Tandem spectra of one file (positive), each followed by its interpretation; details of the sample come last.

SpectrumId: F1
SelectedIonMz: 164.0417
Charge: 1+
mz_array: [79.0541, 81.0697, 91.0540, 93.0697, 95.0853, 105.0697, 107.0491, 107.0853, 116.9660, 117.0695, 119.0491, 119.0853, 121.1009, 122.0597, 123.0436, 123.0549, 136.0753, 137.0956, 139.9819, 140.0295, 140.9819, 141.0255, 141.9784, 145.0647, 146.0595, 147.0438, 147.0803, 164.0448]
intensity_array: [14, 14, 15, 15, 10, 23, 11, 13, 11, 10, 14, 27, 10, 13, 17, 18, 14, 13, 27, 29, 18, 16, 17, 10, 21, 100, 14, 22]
Low-mass fragments fit 91.0540 C7H7+. Formula: undetermined. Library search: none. It comes off at 0.8 min.

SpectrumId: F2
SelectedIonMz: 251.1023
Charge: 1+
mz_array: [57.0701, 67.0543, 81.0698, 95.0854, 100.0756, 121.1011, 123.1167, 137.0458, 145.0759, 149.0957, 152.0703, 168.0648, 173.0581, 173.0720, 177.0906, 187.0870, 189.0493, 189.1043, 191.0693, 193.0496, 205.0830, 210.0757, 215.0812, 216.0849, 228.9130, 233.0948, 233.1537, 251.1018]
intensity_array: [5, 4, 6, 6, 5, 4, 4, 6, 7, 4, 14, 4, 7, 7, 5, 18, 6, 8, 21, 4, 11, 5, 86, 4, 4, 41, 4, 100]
C12H15N2O4+; most likely C12H14N2O4 as [M+H]+. No structure assigned. It comes off at 0.9 min.
Peak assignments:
251.1018 precursor
215.0812 C12H11N2O2+
210.0757 C10H12NO4+
193.0496 C10H9O4+
191.0693 C11H11O3+
187.0870 C11H11N2O+
177.0906 C11H13O2+
168.0648 C8H10NO3+
152.0703 C8H10NO2+
149.0957 C10H13O+
145.0759 C9H9N2+
123.1167 C9H15+
100.0756 C5H10NO+
95.0854 C7H11+
81.0698 C6H9+
67.0543 C5H7+
57.0701 C4H9+

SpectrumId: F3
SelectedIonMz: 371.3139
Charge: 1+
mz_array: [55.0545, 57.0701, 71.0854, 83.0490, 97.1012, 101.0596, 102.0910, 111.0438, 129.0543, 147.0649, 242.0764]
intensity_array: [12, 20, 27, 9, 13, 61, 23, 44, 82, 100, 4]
Likely Di(2-ethylhexyl) adipate, CCCCC(CC)COC(=O)CCCCC(=O)OCC(CC)CCCC (C22H42O4, [M+H]+). It comes off at 1.0 min.
Peak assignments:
147.0649 C6H11O4+
129.0543 C6H9O3+
111.0438 C6H7O2+
101.0596 C5H9O2+
97.1012 C7H13+
83.0490 C5H7O+
71.0854 C5H11+
57.0701 C4H9+
55.0545 C4H7+
Structure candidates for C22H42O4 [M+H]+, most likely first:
Di(2-ethylhexyl) adipate, CCCCC(CC)COC(=O)CCCCC(=O)OCC(CC)CCCC (0.88)
other (0.12)

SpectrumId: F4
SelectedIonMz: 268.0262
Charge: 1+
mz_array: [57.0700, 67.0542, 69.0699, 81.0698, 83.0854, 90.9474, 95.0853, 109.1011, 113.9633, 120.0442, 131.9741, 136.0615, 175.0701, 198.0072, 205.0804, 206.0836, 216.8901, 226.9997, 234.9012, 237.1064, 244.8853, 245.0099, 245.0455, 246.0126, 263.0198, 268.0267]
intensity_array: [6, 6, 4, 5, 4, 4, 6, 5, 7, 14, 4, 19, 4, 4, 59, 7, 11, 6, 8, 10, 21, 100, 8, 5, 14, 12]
Reads as iron adduct ion (FeC10H14NO4+). It comes off at 1.2 min.

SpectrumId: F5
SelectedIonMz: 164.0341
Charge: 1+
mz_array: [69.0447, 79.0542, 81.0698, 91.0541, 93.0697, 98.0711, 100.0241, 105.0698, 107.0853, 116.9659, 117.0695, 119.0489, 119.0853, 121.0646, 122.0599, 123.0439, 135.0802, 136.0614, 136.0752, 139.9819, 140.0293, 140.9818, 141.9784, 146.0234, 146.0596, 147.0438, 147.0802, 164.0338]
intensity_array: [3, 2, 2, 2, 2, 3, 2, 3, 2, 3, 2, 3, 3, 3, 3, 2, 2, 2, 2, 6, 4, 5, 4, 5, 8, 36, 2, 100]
Tentative composition C8H6NO3+. Possibly formed in the source. It comes off at 1.4 min.

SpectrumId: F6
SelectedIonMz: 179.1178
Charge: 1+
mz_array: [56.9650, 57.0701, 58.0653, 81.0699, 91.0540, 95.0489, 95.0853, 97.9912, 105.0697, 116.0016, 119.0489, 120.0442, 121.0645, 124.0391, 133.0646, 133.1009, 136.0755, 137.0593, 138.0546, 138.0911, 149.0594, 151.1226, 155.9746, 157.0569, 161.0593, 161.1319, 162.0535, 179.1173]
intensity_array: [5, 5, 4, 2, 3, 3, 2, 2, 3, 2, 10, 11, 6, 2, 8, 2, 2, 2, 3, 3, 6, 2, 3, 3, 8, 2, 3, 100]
Tentative composition C10H15N2O+. The call may need more than this one scan. It comes off at 1.6 min.
Peak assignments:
179.1173 precursor
151.1226 C9H15N2+
138.0911 C8H12NO+
136.0755 C8H10NO+
133.0646 C9H9O+
121.0645 C8H9O+
120.0442 C7H6NO+
119.0489 C8H7O+
105.0697 C8H9+
95.0853 C7H11+
95.0489 C6H7O+
91.0540 C7H7+
81.0699 C6H9+
58.0653 C3H8N+
57.0701 C4H9+

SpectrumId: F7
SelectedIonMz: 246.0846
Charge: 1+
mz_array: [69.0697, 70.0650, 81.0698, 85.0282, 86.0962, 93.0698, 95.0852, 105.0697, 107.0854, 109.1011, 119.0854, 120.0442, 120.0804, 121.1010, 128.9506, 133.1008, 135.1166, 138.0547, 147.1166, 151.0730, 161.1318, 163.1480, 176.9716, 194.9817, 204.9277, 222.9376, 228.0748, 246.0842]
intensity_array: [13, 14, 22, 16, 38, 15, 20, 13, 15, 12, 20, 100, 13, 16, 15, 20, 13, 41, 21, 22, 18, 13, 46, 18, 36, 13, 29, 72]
Mass differences fit H2O to 228.0748. Low-mass fragments fit 138.0547 C7H8NO2+, 120.0804 C8H10N+, 95.0852 C7H11+, 93.0698 C7H9+, 85.0282 C4H5O2+, 81.0698 C6H9+, 70.0650 C4H8N+, 69.0697 C5H9+. Formula: undetermined. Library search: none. It comes off at 1.8 min.

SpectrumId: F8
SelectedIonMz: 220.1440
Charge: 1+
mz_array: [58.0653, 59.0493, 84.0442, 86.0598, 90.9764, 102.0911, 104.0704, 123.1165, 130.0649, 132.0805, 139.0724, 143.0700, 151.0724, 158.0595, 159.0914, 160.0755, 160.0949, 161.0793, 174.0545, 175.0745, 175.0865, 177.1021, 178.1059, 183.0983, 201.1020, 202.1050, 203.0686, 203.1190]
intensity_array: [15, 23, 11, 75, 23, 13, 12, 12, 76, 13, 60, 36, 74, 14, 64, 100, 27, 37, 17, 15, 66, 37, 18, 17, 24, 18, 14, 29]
C12H18N3O+; most likely C12H17N3O as [M+H]+. No structure assigned. It comes off at 2.3 min.
Peak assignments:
177.1021 C10H13N2O+
175.0865 C10H11N2O+
160.0755 C10H10NO+
159.0914 C10H11N2+
132.0805 C9H10N+
130.0649 C9H8N+
123.1165 C9H15+
102.0911 C5H12NO+
86.0598 C4H8NO+
84.0442 C4H6NO+
59.0493 C3H7O+
58.0653 C3H8N+

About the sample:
Species: Alternaria
Mass spectrometer: Q Exactive
Extract: ethyl acetate
Method: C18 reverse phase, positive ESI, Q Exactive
Time: 3 weeks
Material: fungal culture extract
Study: Chemical and Genetic Fungal Diversity
